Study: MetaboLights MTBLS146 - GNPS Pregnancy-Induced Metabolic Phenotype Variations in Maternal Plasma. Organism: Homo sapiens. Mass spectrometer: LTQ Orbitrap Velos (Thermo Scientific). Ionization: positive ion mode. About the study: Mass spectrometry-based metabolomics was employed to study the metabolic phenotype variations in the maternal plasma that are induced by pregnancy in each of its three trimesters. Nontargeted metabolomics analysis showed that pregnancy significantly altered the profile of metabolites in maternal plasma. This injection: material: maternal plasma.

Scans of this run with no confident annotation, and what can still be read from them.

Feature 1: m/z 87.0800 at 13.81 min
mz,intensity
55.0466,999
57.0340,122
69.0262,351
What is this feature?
Composition C5H11O+; not identified further. This scan alone may not settle the call. Much of the strong signal is not assigned to this ion.

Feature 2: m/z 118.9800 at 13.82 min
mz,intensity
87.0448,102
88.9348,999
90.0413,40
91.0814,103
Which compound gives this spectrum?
Reads as inorganic or metal-containing ion. This scan alone may not settle the call. Estimated probability 0.78.

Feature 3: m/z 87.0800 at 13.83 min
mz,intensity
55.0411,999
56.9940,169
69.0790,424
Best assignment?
Best ion formula, uncertain: C5H11O+. This scan alone may not settle the call. Much of the strong signal is not assigned to this ion.
